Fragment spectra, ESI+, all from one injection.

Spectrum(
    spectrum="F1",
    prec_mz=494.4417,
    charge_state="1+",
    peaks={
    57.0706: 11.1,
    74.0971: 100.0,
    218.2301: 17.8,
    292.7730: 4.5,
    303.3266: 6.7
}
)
Unassigned. It comes off at 12.1 min.

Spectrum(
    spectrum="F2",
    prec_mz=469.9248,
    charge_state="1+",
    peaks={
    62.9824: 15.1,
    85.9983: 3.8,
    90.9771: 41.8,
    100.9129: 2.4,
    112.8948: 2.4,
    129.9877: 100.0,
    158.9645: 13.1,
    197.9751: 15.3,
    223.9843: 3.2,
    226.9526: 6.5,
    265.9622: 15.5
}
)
Likely inorganic or metal-containing ion. It comes off at 12.2 min.

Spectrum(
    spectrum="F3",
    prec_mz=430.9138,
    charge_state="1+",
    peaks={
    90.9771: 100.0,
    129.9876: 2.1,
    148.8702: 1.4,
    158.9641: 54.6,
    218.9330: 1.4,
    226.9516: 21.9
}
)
Likely salt cluster ion: C6H6O12Na7+. It comes off at 12.2 min.

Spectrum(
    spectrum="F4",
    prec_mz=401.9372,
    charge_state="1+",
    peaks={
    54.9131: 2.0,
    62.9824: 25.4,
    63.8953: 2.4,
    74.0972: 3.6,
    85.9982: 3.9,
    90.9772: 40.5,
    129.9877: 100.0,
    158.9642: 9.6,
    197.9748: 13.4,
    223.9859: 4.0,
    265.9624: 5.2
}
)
Likely inorganic or metal-containing ion. It comes off at 12.2 min.

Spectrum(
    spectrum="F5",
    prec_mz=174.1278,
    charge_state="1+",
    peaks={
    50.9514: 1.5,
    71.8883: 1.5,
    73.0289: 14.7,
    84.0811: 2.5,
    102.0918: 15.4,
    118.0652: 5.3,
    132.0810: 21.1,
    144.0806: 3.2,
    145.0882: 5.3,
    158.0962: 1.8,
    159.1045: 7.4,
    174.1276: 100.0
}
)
Neutral losses: C3H6 to 132.0810, C4H8 to 118.0652. Fragments: 144.0806 C10H10N+, 132.0810 C9H10N+, 118.0652 C8H8N+. Likely 2,2,4-Trimethyl-1,2-dihydroquinoline, CC1=CC(C)(C)Nc2ccccc21 (C12H15N, [M+H]+). Likely class: Quinolines and derivatives. It comes off at 12.2 min.
Candidates for C12H15N [M+H]+, with the chance of each: 0.76 2,2,4-Trimethyl-1,2-dihydroquinoline, CC1=CC(C)(C)Nc2ccccc21 | 0.24 none of these

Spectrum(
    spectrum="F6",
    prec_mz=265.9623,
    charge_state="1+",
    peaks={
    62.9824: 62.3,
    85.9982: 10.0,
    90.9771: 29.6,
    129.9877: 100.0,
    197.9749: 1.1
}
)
Likely inorganic or metal-containing ion. It comes off at 12.2 min.

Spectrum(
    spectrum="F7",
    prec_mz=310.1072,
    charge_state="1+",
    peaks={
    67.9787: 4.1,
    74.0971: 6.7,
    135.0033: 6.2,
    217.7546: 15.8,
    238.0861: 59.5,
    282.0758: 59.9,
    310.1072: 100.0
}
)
Neutral losses: C2H4 to 282.0758. The ion is C18H16NO4+. It comes off at 12.2 min.

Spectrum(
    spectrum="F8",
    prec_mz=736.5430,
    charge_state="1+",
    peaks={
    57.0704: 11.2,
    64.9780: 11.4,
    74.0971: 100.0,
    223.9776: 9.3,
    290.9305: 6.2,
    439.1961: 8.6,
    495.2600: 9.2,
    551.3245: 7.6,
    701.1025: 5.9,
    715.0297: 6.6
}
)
Not annotated. It comes off at 12.2 min.

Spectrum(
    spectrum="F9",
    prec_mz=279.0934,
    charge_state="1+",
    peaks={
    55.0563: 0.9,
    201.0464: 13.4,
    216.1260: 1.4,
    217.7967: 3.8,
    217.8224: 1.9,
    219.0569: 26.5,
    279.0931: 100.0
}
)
Neutral losses: C6H6 to 201.0464. Tentatively Triphenylphosphine oxide, O=P(c1ccccc1)(c1ccccc1)c1ccccc1 (C18H15OP, [M+H]+). It comes off at 12.2 min.

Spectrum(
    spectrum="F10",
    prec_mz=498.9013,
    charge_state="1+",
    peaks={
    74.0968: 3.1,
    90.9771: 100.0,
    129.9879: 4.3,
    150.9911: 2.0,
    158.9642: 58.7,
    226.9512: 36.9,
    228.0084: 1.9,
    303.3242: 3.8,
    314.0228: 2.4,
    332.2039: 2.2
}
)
Likely salt cluster ion: C7H3O10F6Na6+. It comes off at 12.3 min.

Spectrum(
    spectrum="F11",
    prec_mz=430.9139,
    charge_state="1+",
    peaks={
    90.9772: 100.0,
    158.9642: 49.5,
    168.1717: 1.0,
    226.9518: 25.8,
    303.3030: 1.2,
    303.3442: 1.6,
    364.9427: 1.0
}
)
Likely salt cluster ion: C6H6O12Na7+. It comes off at 12.3 min.

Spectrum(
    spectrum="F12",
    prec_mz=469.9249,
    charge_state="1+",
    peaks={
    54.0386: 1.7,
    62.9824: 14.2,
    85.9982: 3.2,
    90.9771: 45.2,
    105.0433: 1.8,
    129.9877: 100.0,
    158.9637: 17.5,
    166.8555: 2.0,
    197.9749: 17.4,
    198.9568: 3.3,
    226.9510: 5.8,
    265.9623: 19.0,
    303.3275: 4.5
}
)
Likely inorganic or metal-containing ion. It comes off at 12.3 min.

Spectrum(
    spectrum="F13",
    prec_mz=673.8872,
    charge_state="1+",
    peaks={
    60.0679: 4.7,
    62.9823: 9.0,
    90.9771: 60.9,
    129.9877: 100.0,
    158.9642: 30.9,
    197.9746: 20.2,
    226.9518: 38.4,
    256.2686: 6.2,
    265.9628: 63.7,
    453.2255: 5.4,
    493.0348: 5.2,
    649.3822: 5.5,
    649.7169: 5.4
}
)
Likely inorganic or metal-containing ion. It comes off at 12.3 min.

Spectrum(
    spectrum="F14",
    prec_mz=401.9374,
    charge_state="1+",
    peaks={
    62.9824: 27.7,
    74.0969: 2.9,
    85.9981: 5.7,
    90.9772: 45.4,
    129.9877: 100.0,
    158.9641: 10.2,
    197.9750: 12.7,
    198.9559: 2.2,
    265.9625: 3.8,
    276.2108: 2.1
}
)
Likely inorganic or metal-containing ion. It comes off at 12.3 min.

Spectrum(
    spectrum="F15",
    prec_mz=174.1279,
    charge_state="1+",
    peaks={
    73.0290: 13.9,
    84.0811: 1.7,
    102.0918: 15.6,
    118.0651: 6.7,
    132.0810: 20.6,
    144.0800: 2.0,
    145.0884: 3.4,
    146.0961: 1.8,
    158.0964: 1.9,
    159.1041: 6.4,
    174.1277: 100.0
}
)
Neutral losses: C3H6 to 132.0810, C4H8 to 118.0651. Fragment formulas: 158.0964 C11H12N+, 146.0961 C10H12N+, 132.0810 C9H10N+, 118.0651 C8H8N+. Likely 2,2,4-Trimethyl-1,2-dihydroquinoline, CC1=CC(C)(C)Nc2ccccc21 (C12H15N, [M+H]+). Likely class: Quinolines and derivatives. It comes off at 12.3 min.
Candidates for C12H15N [M+H]+, with the chance of each: 0.76 2,2,4-Trimethyl-1,2-dihydroquinoline, CC1=CC(C)(C)Nc2ccccc21 | 0.24 none of these

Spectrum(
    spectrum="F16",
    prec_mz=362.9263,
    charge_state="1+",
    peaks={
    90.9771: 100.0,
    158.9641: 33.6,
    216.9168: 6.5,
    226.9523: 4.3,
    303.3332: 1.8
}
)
Likely salt cluster ion: C5H5O10Na6+. It comes off at 12.3 min.

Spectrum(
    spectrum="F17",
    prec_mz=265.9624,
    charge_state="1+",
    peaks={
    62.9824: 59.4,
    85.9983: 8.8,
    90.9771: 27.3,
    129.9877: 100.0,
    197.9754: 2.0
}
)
Likely inorganic or metal-containing ion. It comes off at 12.3 min.

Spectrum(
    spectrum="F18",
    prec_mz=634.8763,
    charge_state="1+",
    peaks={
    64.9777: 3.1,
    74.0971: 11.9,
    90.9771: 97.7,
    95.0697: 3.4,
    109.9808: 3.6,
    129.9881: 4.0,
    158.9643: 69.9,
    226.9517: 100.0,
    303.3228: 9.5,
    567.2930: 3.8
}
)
Likely inorganic or metal-containing ion. It comes off at 12.3 min.

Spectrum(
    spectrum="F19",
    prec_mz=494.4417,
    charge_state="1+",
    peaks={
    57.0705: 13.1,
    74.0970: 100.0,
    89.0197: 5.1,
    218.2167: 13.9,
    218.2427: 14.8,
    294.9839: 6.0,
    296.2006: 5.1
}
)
Unknown. It comes off at 12.3 min.

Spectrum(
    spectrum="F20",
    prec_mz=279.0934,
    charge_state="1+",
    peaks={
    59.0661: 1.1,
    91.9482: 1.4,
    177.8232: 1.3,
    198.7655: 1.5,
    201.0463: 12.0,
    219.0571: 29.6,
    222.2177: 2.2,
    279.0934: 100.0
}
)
Neutral losses: C6H6 to 201.0463. Tentatively Triphenylphosphine oxide, O=P(c1ccccc1)(c1ccccc1)c1ccccc1 (C18H15OP, [M+H]+). It comes off at 12.3 min.

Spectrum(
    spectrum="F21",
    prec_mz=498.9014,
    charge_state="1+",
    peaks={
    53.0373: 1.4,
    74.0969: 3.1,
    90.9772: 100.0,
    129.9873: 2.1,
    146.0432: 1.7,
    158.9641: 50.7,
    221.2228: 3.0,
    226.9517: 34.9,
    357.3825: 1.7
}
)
Likely salt cluster ion: C7H3O10F6Na6+. It comes off at 12.3 min.

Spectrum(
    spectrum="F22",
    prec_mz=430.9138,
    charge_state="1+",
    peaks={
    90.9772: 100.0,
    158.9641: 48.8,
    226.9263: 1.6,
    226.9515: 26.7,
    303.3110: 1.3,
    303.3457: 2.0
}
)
Likely salt cluster ion: C6H6O12Na7+. It comes off at 12.4 min.

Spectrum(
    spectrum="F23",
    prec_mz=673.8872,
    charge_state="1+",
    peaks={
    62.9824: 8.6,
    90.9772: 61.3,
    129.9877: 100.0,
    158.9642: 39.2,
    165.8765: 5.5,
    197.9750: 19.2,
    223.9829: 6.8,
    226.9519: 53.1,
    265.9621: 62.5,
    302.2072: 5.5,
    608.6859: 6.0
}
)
Likely inorganic or metal-containing ion. It comes off at 12.4 min.

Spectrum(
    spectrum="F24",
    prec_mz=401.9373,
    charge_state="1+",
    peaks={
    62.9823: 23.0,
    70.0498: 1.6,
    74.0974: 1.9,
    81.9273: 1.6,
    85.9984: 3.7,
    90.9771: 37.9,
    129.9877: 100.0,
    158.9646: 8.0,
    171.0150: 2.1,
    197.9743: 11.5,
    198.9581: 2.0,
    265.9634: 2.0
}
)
Likely inorganic or metal-containing ion. It comes off at 12.4 min.

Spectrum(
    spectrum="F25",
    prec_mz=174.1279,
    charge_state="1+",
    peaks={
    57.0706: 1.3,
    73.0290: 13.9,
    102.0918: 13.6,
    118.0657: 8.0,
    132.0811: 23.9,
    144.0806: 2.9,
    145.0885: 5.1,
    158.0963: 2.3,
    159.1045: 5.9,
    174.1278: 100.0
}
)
Neutral losses: C3H6 to 132.0811, C4H8 to 118.0657. Peaks explained: 158.0963 C11H12N+, 144.0806 C10H10N+, 132.0811 C9H10N+, 118.0657 C8H8N+, 57.0706 C4H9+. Likely 2,2,4-Trimethyl-1,2-dihydroquinoline, CC1=CC(C)(C)Nc2ccccc21 (C12H15N, [M+H]+). Likely class: Quinolines and derivatives. It comes off at 12.4 min.
Candidates for C12H15N [M+H]+, with the chance of each: 0.76 2,2,4-Trimethyl-1,2-dihydroquinoline, CC1=CC(C)(C)Nc2ccccc21 | 0.24 none of these

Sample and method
Acquired on: Q Exactive HF
Preparation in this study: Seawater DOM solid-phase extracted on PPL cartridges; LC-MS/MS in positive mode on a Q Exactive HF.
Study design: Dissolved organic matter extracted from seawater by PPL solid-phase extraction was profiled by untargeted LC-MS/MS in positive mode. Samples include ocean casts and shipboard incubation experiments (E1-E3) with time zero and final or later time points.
Method: LC-MS/MS positive mode, Q Exactive HF
Run type: pooled QC
Study: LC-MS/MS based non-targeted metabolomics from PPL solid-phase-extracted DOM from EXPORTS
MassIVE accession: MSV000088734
